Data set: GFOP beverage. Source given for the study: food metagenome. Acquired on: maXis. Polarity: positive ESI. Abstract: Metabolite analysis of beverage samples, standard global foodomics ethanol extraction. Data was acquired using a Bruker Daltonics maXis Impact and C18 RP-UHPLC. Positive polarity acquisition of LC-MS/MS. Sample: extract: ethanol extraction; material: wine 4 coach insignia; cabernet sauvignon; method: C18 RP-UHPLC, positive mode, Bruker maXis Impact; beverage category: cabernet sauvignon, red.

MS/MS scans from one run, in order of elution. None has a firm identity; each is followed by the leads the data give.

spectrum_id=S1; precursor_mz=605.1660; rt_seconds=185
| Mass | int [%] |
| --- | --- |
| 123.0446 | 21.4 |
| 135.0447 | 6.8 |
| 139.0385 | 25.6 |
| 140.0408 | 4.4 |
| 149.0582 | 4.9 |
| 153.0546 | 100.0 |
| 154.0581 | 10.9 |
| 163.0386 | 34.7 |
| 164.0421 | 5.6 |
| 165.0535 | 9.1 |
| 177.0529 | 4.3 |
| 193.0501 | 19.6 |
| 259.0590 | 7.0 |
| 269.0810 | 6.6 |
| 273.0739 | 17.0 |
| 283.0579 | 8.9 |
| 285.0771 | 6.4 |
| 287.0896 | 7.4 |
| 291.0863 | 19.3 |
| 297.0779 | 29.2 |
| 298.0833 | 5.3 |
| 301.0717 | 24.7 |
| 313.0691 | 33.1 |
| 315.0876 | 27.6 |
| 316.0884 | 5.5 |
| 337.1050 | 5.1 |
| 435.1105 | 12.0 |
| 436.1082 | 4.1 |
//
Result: Likely formula C32H28O12 ([M+H]+, ion C32H29O12+). Class: Flavonoids. (p = 0.89).
Peak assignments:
- 123.0446 C7H7O2+
- 135.0447 C8H7O2+
- 139.0385 C7H7O3+
- 153.0546 C8H9O3+
- 163.0386 C9H7O3+
- 193.0501 C10H9O4+
- 269.0810 C16H13O4+
- 285.0771 C16H13O5+
- 291.0863 C15H15O6+
- 301.0717 C16H13O6+
- 315.0876 C17H15O6+

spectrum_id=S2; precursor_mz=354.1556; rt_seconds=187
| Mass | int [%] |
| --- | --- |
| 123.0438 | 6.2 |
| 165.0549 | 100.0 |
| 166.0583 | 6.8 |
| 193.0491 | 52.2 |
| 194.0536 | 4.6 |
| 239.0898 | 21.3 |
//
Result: Ion formula probably C17H24NO7+. (p = 0.57).
Peak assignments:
- 123.0438 C7H7O2+
- 165.0549 C9H9O3+ (C8H15NO4 lost)
- 193.0491 C10H9O4+ (C7H15NO3 lost)

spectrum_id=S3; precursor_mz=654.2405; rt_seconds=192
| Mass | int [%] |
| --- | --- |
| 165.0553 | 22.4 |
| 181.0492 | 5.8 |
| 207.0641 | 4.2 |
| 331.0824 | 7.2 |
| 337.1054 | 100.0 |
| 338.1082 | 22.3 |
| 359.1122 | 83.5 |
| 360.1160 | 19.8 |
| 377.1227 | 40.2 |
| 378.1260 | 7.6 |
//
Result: Formula candidates: C34H37N3NaO9+, score 0.25. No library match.

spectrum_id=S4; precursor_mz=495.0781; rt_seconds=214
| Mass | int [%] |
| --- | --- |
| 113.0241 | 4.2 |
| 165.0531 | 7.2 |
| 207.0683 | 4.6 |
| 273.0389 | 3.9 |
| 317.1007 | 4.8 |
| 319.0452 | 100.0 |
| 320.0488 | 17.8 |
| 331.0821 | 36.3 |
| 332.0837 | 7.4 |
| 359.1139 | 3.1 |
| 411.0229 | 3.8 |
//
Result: Tentatively Myricetin 3-glucuronide, O=C(O)C1OC(Oc2c(-c3cc(O)c(O)c(O)c3)oc3cc(O)cc(O)c3c2=O)C(O)C(O)C1O or a related isomer (C21H18O14, [M+H]+). Class: Flavonoids. (p = 0.52).
Ranked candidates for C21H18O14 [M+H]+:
- Myricetin 3-glucuronide, O=C(O)C1OC(Oc2c(-c3cc(O)c(O)c(O)c3)oc3cc(O)cc(O)c3c2=O)C(O)C(O)C1O, p=0.13
- something else, p=0.87
Peak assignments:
- 113.0241 C5H5O3+
- 319.0452 C15H11O8+ (C6H8O6 lost)
- 331.0821 C17H15O7+ (C4H4O7 lost)

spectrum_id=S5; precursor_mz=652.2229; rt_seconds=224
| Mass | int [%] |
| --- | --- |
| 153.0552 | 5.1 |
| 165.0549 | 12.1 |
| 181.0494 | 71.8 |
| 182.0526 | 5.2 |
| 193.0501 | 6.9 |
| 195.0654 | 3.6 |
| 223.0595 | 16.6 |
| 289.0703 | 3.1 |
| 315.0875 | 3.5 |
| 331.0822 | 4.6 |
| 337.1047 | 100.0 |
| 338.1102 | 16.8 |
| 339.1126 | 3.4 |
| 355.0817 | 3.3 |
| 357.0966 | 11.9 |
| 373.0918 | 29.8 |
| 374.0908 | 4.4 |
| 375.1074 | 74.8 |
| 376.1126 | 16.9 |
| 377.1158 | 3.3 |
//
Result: Low-mass fragments fit 153.0552 C8H9O3+. Formula: undetermined. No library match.

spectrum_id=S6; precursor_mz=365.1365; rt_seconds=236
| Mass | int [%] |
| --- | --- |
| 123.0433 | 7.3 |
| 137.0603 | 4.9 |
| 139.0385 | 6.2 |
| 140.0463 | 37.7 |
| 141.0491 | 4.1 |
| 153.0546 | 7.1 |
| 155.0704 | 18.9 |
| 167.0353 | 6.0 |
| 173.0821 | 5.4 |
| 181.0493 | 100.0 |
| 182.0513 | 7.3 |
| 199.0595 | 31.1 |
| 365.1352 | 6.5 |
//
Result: Low-mass fragments fit 173.0821 C9H9N4+, 155.0704 C8H11O3+, 153.0546 C8H9O3+. Formula: undetermined. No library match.

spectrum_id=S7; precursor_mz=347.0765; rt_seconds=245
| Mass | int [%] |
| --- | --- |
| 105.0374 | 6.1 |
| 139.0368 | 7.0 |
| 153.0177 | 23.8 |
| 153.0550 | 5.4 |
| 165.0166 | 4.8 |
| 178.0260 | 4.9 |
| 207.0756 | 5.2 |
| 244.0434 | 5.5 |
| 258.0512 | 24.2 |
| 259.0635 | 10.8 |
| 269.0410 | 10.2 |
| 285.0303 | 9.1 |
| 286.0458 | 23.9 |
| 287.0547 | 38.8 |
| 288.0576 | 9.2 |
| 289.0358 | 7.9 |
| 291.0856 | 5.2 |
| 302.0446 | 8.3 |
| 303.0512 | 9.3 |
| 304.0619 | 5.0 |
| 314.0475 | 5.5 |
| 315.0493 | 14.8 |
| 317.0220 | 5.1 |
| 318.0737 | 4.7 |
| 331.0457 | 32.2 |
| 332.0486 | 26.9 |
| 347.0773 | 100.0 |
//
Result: Neutral losses: C2H4O2 to 287.0547. Low-mass fragments fit 153.0550 C8H9O3+. Formula: undetermined. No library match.

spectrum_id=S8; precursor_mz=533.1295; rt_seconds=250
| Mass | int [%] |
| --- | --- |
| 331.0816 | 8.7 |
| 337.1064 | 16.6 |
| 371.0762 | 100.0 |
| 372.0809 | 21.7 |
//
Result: Likely formula C25H24O13 ([M+H]+, ion C25H25O13+). (p = 0.78).
Ranked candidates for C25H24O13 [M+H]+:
- Oxovitisin A, COc1cc(-c2oc3cc(=O)cc4oc(O)cc(c2OC2OC(CO)C(O)C(O)C2O)c43)cc(OC)c1O, p=0.44
- something else, p=0.56
Peak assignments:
- 331.0816 C17H15O7+
- 337.1064 C20H17O5+ (C5H8O8 lost)
- 371.0762 C19H15O8+ (C6H10O5 lost)

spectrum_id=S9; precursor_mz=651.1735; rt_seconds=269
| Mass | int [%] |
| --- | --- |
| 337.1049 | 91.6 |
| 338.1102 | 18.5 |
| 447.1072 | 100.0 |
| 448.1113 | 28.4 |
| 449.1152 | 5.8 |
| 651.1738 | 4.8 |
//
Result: Formula: undetermined. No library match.

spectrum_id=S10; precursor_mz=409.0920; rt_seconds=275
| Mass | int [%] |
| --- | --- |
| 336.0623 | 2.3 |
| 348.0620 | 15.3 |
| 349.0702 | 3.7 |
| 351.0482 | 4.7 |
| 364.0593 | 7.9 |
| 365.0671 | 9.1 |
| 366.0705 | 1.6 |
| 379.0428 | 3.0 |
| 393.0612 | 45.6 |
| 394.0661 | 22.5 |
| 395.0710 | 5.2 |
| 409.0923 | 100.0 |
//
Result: Likely formula C22H16O8 ([M+H]+, ion C22H17O8+). (p = 0.71).
Ranked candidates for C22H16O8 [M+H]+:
- COc1cc2oc3c(c2cc1OC)C(=O)c1oc2cc(OC)c(OC)cc2c1C3=O, p=0.15
- something else, p=0.85
Peak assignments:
- 348.0620 C20H12O6+•
- 349.0702 C20H13O6+ (C2H4O2 lost)
- 364.0593 C20H12O7+•
- 365.0671 C20H13O7+ (C2H4O lost)
- 393.0612 C21H13O8+ (CH4 lost)
- 409.0923 precursor

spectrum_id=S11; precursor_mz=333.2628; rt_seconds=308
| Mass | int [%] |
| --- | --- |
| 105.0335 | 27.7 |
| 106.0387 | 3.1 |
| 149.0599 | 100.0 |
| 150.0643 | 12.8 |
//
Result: Formula candidates: C18H37O5+, score 0.54. If right, neutral C18H36O5, [M+H]+. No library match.

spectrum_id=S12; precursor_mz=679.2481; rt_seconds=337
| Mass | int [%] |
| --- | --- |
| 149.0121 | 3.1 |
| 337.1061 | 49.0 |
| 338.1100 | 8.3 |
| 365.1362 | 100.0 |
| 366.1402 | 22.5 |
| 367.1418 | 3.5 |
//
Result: Formula candidates: C33H40N2NaO12+, score 0.10. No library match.

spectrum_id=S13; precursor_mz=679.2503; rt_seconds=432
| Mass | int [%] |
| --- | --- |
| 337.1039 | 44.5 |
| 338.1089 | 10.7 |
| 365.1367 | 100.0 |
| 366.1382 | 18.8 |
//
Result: Formula candidates: C36H43N2O7S2+, score 0.17; C27H43N4O14S+, score 0.13. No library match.

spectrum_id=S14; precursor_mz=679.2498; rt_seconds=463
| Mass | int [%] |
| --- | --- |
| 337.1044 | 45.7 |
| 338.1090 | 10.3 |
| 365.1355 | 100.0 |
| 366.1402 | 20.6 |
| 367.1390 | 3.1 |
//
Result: Formula candidates: C35H39N2O12+, score 0.23. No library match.

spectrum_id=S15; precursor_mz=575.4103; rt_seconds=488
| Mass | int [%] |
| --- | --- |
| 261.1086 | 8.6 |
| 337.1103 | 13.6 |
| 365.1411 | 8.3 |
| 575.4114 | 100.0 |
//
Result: Ion formula probably C29H60NaO9+. This ion alone may not settle the call.

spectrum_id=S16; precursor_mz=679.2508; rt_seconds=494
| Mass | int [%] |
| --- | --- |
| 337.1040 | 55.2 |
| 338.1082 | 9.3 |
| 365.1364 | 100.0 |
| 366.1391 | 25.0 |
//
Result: Formula candidates: C38H40NaO10+, score 0.29. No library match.

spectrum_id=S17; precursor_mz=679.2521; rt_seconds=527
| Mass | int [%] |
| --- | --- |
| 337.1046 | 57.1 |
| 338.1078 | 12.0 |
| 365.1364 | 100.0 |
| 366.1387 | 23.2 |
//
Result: Formula candidates: C38H40NaO10+, score 0.26. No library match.

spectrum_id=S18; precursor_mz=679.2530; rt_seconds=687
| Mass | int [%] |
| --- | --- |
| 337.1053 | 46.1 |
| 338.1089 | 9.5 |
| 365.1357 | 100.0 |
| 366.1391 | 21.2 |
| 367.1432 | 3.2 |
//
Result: Formula candidates: C26H44N2NaO17+, score 0.14. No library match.

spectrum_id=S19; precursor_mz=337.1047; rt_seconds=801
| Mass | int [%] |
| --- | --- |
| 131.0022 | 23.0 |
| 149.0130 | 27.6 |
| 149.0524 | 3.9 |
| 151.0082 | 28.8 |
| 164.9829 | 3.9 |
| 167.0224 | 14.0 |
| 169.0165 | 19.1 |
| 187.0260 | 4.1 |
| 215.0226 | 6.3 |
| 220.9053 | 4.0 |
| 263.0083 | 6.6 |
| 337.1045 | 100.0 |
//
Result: The ion is C18H18NaO5+. This ion alone may not settle the call. Some main peaks are unassigned, so the spectrum may be mixed.

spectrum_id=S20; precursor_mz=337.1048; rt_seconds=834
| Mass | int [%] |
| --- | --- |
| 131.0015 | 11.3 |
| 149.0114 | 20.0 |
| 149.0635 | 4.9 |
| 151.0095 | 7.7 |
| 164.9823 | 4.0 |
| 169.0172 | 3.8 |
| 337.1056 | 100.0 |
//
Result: The ion is C18H18NaO5+. This ion alone may not settle the call.
